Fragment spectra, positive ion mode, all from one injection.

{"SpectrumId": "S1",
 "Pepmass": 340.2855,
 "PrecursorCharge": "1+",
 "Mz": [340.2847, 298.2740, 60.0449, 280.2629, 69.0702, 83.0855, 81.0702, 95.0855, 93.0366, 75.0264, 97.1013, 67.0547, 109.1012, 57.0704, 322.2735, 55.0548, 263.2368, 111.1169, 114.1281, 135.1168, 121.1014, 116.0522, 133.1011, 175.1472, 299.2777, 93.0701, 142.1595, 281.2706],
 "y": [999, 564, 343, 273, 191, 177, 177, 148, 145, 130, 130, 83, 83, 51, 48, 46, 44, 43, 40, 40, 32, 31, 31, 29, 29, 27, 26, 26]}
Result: Likely formula C20H37NO3 ([M+H]+, ion C20H38NO3+). Likely class: Fatty Acyls. (p = 0.78). Eluted at 7.2 min.
Assigned peaks: 55.0548 C4H7+; 57.0704 C4H9+; 60.0449 C2H6NO+; 67.0547 C5H7+; 69.0702 C5H9+; 81.0702 C6H9+; 83.0855 C6H11+; 93.0701 C7H9+; 95.0855 C7H11+; 97.1013 C7H13+; 109.1012 C8H13+; 111.1169 C8H15+; 114.1281 C7H16N+; 121.1014 C9H13+; 133.1011 C10H13+; 135.1168 C10H15+; 142.1595 C9H20N+ (loss of C11H18O3); 175.1472 C13H19+ (loss of C7H19NO3); 263.2368 C18H31O+ (loss of C2H7NO2); 280.2629 C18H34NO+ (loss of C2H4O2); 298.2740 C18H36NO2+ (loss of C2H2O); 322.2735 C20H36NO2+ (loss of H2O); 340.2847 precursor

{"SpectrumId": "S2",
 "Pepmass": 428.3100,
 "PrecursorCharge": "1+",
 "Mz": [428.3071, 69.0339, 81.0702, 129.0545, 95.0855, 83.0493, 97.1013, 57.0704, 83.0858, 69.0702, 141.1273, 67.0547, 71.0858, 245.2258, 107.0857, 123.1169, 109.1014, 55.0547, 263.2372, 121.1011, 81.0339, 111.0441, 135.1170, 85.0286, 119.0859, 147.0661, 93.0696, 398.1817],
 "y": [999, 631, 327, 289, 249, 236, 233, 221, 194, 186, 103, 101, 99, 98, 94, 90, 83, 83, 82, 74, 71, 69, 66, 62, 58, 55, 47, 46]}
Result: By mass alone: 141.1273 C9H17O+, 135.1170 C10H15+, 129.0545 C6H9O3+, 123.1169 C9H15+, 121.1011 C9H13+, 119.0859 C9H11+, 111.0441 C6H7O2+, 109.1014 C8H13+, 107.0857 C8H11+, 97.1013 C7H13+, 95.0855 C7H11+, 93.0696 C7H9+, 85.0286 C4H5O2+, 83.0858 C6H11+, 83.0493 C5H7O+, 81.0702 C6H9+, 81.0339 C5H5O+, 71.0858 C5H11+, 69.0702 C5H9+, 69.0339 C4H5O+, 67.0547 C5H7+, 57.0704 C4H9+, 55.0547 C4H7+. Eluted at 7.3 min.

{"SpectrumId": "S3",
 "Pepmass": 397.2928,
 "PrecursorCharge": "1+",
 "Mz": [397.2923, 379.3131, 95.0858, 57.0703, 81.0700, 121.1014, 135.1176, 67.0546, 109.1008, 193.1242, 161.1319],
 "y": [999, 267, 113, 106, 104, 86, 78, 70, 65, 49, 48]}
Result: By mass alone: 161.1319 C12H17+, 121.1014 C9H13+, 109.1008 C8H13+, 95.0858 C7H11+, 81.0700 C6H9+, 67.0546 C5H7+, 57.0703 C4H9+. Eluted at 7.3 min.

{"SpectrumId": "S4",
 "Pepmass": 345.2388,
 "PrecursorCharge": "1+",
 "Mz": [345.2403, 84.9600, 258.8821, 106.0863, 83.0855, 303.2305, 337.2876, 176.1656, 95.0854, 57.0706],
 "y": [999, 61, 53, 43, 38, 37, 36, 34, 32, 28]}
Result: Composition C20H34NaO3+; not identified further. Another ion of the same compound would help confirm this. Eluted at 7.3 min.

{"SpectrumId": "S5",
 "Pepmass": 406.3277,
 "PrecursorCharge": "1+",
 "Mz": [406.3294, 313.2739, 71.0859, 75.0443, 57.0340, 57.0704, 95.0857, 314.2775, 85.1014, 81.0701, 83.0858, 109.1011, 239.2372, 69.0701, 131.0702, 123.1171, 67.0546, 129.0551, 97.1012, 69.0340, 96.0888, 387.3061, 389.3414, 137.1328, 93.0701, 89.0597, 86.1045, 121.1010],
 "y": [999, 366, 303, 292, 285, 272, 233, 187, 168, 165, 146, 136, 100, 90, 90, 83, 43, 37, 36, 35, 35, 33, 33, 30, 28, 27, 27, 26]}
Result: By mass alone: 137.1328 C10H17+, 131.0702 C6H11O3+, 129.0551 C6H9O3+, 123.1171 C9H15+, 121.1010 C9H13+, 109.1011 C8H13+, 97.1012 C7H13+, 95.0857 C7H11+, 93.0701 C7H9+, 89.0597 C4H9O2+, 85.1014 C6H13+, 83.0858 C6H11+, 81.0701 C6H9+, 75.0443 C3H7O2+, 71.0859 C5H11+, 69.0701 C5H9+, 69.0340 C4H5O+, 67.0546 C5H7+, 57.0704 C4H9+, 57.0340 C3H5O+. Tentative formulas, best first: C20H44N3O5+ (92% of fragment height). Eluted at 7.4 min.

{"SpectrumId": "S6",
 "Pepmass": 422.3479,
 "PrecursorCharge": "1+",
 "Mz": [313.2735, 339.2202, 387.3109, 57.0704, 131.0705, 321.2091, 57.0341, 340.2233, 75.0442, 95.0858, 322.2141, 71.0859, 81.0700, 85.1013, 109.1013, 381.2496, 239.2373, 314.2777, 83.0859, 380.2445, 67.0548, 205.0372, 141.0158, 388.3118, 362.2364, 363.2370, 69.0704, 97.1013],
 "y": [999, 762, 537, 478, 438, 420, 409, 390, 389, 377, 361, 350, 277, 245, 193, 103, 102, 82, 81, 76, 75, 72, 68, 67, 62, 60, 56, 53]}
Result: Tentatively [3-(2,3-dihydroxypropoxy)-2-hydroxypropyl] hexadecanoate, CCCCCCCCCCCCCCCC(=O)OCC(O)COCC(O)CO or a related isomer (C22H44O6, [M+NH4]+). (p = 0.51). Eluted at 7.4 min.
Assigned peaks: 57.0341 C3H5O+; 57.0704 C4H9+; 67.0548 C5H7+; 69.0704 C5H9+; 71.0859 C5H11+; 75.0442 C3H7O2+; 81.0700 C6H9+; 83.0859 C6H11+; 85.1013 C6H13+; 95.0858 C7H11+; 97.1013 C7H13+; 109.1013 C8H13+; 131.0705 C6H11O3+; 313.2735 C19H37O3+ (loss of C3H11NO3); 387.3109 C22H43O5+ (loss of H2O + NH3)
Structure candidates for C22H44O6 [M+NH4]+, most likely first: [3-(2,3-dihydroxypropoxy)-2-hydroxypropyl] hexadecanoate, CCCCCCCCCCCCCCCC(=O)OCC(O)COCC(O)CO: 35%; [2-(2,3-dihydroxypropoxy)-3-hydroxypropyl] hexadecanoate, CCCCCCCCCCCCCCCC(=O)OCC(CO)OCC(O)CO: 8%; not listed: 57%

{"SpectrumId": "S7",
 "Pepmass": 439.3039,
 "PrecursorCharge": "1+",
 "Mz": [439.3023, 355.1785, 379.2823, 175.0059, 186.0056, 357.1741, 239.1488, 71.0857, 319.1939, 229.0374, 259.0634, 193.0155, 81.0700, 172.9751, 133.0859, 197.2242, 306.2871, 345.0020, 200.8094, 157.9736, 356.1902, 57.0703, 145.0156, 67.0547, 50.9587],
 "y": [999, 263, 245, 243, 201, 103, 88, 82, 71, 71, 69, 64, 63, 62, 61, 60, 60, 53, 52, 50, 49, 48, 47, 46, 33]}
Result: Likely formula C23H44O6 ([M+Na]+, ion C23H44NaO6+). Eluted at 7.4 min.

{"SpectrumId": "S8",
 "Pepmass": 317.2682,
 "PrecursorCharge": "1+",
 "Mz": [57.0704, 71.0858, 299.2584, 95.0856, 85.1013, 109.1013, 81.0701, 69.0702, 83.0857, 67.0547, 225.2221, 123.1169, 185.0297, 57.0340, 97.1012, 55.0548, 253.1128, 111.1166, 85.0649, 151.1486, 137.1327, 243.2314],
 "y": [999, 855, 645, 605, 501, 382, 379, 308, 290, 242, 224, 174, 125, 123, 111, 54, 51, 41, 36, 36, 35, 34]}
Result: Tentatively the lipid MG 15:0 (C18H36O4, [M+H]+). (p = 0.68). Eluted at 7.4 min.
Assigned peaks: 55.0548 C4H7+; 57.0340 C3H5O+; 57.0704 C4H9+; 67.0547 C5H7+; 69.0702 C5H9+; 71.0858 C5H11+; 81.0701 C6H9+; 83.0857 C6H11+; 85.1013 C6H13+; 95.0856 C7H11+; 97.1012 C7H13+; 109.1013 C8H13+; 111.1166 C8H15+; 123.1169 C9H15+ (loss of C9H22O4); 225.2221 C15H29O+ (loss of C3H8O3); 299.2584 C18H35O3+ (loss of H2O)

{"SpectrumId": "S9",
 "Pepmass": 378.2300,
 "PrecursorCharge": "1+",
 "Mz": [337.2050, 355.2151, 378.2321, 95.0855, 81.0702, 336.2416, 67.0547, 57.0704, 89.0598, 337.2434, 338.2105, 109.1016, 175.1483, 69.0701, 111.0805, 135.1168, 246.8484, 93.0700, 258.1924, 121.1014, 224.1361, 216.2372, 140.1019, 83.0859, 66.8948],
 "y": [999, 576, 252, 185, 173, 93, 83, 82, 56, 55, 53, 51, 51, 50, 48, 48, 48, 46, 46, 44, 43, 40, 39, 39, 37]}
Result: By mass alone: 109.1016 C8H13+, 95.0855 C7H11+, 89.0598 C4H9O2+, 81.0702 C6H9+, 69.0701 C5H9+, 67.0547 C5H7+, 57.0704 C4H9+. Eluted at 7.4 min.

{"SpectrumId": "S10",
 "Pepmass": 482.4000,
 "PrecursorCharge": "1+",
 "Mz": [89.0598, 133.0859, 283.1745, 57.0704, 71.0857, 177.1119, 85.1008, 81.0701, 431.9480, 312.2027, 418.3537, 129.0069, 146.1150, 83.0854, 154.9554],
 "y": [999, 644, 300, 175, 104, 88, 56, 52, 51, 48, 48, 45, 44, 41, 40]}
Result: By mass alone: 133.0859 C6H13O3+, 89.0598 C4H9O2+, 85.1008 C6H13+, 81.0701 C6H9+, 71.0857 C5H11+, 57.0704 C4H9+. Often a marker: 133.0859 (polyethylene glycol unit), 89.0598 (polyethylene glycol unit); isomers are possible. Eluted at 7.4 min.

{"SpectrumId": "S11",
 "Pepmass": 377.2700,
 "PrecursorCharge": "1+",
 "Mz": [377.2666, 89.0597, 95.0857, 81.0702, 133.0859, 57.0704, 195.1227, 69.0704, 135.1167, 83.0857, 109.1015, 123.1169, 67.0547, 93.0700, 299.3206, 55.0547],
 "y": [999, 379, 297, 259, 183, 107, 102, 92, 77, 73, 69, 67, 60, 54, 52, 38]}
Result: By mass alone: 135.1167 C10H15+, 133.0859 C6H13O3+, 123.1169 C9H15+, 109.1015 C8H13+, 95.0857 C7H11+, 93.0700 C7H9+, 89.0597 C4H9O2+, 83.0857 C6H11+, 81.0702 C6H9+, 69.0704 C5H9+, 67.0547 C5H7+, 57.0704 C4H9+, 55.0547 C4H7+. Often a marker: 133.0859 (polyethylene glycol unit), 89.0597 (polyethylene glycol unit); isomers are possible. Eluted at 7.5 min.

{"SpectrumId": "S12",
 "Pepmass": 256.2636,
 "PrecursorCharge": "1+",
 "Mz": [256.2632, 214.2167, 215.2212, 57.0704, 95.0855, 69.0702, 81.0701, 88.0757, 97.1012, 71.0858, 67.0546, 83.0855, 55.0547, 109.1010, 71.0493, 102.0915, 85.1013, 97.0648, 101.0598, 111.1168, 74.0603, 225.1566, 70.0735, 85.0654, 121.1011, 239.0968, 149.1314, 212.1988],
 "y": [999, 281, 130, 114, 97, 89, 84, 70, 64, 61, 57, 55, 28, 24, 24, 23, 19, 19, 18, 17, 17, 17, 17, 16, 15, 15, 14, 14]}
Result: Tentatively amylamine-C11:0, CCCCCCCCCCC(=O)NCCCCC or a related isomer (C16H33NO, [M+H]+). (p = 0.54). Eluted at 7.5 min.
Assigned peaks: 55.0547 C4H7+; 57.0704 C4H9+ (loss of C12H25NO); 67.0546 C5H7+ (loss of C11H27NO); 69.0702 C5H9+ (loss of C11H25NO); 71.0493 C4H7O+ (loss of C12H27N); 71.0858 C5H11+ (loss of C11H23NO); 74.0603 C3H8NO+ (loss of C13H26); 81.0701 C6H9+ (loss of C10H25NO); 83.0855 C6H11+ (loss of C10H23NO); 85.0654 C5H9O+ (loss of C11H25N); 85.1013 C6H13+ (loss of C10H21NO); 88.0757 C4H10NO+ (loss of C12H24); 95.0855 C7H11+ (loss of C9H23NO); 97.0648 C6H9O+ (loss of C10H25N); 97.1012 C7H13+ (loss of C9H21NO); 102.0915 C5H12NO+ (loss of C11H22); 109.1010 C8H13+ (loss of C8H21NO); 111.1168 C8H15+ (loss of C8H19NO); 121.1011 C9H13+ (loss of C7H21NO); 214.2167 C13H28NO+ (loss of C3H6); 256.2632 precursor

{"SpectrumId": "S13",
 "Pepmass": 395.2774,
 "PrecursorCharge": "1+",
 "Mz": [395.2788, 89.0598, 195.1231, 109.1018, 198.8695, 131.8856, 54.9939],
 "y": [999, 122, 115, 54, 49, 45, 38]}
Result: Best ion formula, uncertain: C23H39O5+. A better scan would help confirm this. (p = 0.72). Eluted at 7.5 min.
Assigned peaks: 109.1018 C8H13+; 195.1231 C8H19O5+; 395.2788 precursor

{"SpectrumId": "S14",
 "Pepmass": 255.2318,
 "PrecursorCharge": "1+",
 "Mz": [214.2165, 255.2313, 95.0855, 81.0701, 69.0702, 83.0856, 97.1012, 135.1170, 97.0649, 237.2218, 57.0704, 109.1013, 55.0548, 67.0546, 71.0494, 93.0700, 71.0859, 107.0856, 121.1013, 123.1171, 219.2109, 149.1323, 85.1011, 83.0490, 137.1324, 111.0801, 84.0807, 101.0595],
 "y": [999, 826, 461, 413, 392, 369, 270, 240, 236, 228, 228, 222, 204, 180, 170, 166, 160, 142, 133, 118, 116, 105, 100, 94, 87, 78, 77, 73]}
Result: Composition C16H31O2+; not identified further. (p = 1.00). Eluted at 7.5 min.
Assigned peaks: 55.0548 C4H7+; 57.0704 C4H9+ (loss of C12H22O2); 67.0546 C5H7+ (loss of C11H24O2); 69.0702 C5H9+ (loss of C11H22O2); 71.0494 C4H7O+ (loss of C12H24O); 71.0859 C5H11+ (loss of C11H20O2); 81.0701 C6H9+ (loss of C10H22O2); 83.0490 C5H7O+ (loss of C11H24O); 83.0856 C6H11+ (loss of C10H20O2); 85.1011 C6H13+ (loss of C10H18O2); 93.0700 C7H9+ (loss of C9H22O2); 95.0855 C7H11+ (loss of C9H20O2); 97.0649 C6H9O+ (loss of C10H22O); 97.1012 C7H13+ (loss of C9H18O2); 101.0595 C5H9O2+ (loss of C11H22); 107.0856 C8H11+ (loss of C8H20O2); 109.1013 C8H13+ (loss of C8H18O2); 111.0801 C7H11O+ (loss of C9H20O); 121.1013 C9H13+ (loss of C7H18O2); 123.1171 C9H15+ (loss of C7H16O2); 135.1170 C10H15+ (loss of C6H16O2); 137.1324 C10H17+ (loss of C6H14O2); 219.2109 C16H27+ (loss of 2 H2O); 237.2218 C16H29O+ (loss of H2O); 255.2313 precursor

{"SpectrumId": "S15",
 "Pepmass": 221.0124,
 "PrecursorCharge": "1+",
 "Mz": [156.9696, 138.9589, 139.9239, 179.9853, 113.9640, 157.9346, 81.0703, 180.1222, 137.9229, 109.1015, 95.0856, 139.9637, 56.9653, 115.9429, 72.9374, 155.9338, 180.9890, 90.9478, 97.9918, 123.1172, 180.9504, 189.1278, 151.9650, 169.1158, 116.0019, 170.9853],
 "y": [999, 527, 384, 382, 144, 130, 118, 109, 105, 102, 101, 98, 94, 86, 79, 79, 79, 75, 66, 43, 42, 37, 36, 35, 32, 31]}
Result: Reads as inorganic or metal-containing ion. (p = 0.80). Eluted at 7.5 min.

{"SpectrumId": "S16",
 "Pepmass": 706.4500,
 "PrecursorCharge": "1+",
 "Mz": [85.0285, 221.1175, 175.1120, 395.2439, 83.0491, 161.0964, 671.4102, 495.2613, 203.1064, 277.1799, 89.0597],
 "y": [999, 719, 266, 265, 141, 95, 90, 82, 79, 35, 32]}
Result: Best ion formula, uncertain: C39H64NO10+. (p = 0.61). Eluted at 7.5 min.
Assigned peaks: 83.0491 C5H7O+; 85.0285 C4H5O2+; 161.0964 C11H13O+; 175.1120 C12H15O+; 203.1064 C13H15O2+; 221.1175 C13H17O3+; 395.2439 C22H35O6+

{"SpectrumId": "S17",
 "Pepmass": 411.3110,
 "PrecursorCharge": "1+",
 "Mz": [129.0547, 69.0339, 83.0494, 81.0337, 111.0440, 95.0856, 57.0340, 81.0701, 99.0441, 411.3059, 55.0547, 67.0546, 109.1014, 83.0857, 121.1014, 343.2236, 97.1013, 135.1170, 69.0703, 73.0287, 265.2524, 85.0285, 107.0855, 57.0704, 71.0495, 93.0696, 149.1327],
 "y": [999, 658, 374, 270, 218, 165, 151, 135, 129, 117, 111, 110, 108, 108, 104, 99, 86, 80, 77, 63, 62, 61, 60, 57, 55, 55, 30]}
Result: Tentatively Sorbitan monooleate, CCCCCCCCC=CCCCCCCCC(=O)OCC(O)C1OCC(O)C1O or a related isomer (C24H44O6, [M+H-H2O]+). (p = 0.52). Eluted at 7.6 min.
Assigned peaks: 55.0547 C4H7+; 57.0340 C3H5O+; 57.0704 C4H9+; 67.0546 C5H7+; 69.0339 C4H5O+; 69.0703 C5H9+; 71.0495 C4H7O+; 73.0287 C3H5O2+; 81.0337 C5H5O+; 81.0701 C6H9+; 83.0494 C5H7O+; 83.0857 C6H11+; 85.0285 C4H5O2+; 93.0696 C7H9+; 95.0856 C7H11+; 97.1013 C7H13+; 99.0441 C5H7O2+; 107.0855 C8H11+; 109.1014 C8H13+; 111.0440 C6H7O2+; 121.1014 C9H13+; 129.0547 C6H9O3+; 135.1170 C10H15+; 265.2524 C18H33O+ (loss of C6H10O4); 411.3059 precursor
Structure candidates, most likely first: Sorbitan monooleate, CCCCCCCCC=CCCCCCCCC(=O)OCC(O)C1OCC(O)C1O as [M+H-H2O]+: 42%; CCCCCCCCC=CCCCCCCCC(=O)OC1COC2C(O)COC12 as [M+H]+: 22%; CCCCCCCCC=CCCCCCCCC(=O)OC(CO)C1OCC(O)C1O as [M+H-H2O]+: 5%; not listed: 31%

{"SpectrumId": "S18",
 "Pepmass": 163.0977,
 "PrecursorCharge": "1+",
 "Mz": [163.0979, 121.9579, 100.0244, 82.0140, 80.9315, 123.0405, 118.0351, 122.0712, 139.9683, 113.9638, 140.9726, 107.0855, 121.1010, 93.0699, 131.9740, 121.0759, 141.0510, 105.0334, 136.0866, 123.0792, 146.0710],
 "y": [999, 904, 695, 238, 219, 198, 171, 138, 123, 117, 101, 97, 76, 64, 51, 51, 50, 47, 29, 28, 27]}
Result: Best ion formula, uncertain: C8H11N4+. The call may need more than this one scan. Much of the strong signal is not assigned to this ion. Eluted at 7.6 min.

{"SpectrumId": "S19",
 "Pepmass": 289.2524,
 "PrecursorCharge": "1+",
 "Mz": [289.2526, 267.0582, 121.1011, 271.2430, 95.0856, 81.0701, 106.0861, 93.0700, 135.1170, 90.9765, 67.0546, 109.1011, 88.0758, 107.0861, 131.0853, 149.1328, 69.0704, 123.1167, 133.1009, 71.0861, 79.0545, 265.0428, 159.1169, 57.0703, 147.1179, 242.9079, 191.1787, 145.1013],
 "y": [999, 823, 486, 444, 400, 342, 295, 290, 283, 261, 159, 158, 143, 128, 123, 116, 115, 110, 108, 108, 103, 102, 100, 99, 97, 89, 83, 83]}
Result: Composition C20H33O+; not identified further. (p = 1.00). Eluted at 7.6 min.
Assigned peaks: 57.0703 C4H9+; 67.0546 C5H7+; 69.0704 C5H9+; 71.0861 C5H11+; 79.0545 C6H7+; 81.0701 C6H9+; 93.0700 C7H9+ (loss of C13H24O); 95.0856 C7H11+ (loss of C13H22O); 107.0861 C8H11+ (loss of C12H22O); 109.1011 C8H13+ (loss of C12H20O); 121.1011 C9H13+ (loss of C11H20O); 123.1167 C9H15+ (loss of C11H18O); 131.0853 C10H11+ (loss of C10H22O); 133.1009 C10H13+ (loss of C10H20O); 135.1170 C10H15+ (loss of C10H18O); 145.1013 C11H13+ (loss of C9H20O); 147.1179 C11H15+ (loss of C9H18O); 149.1328 C11H17+ (loss of C9H16O); 159.1169 C12H15+ (loss of C8H18O); 191.1787 C14H23+ (loss of C6H10O); 271.2430 C20H31+ (loss of H2O); 289.2526 precursor

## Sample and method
Organism: Mus musculus
MS platform: Q Exactive
Run details: method: C18 reverse phase, positive mode, Q Exactive; health: healthy; strain: C57BL/6N; treatment: control (no sleep deprivation); extract: methanol-water (4:1); material: serum
Project: ONR Primary - plasma
Tags: sleep, GNPS, plasma, metabolomics
MassIVE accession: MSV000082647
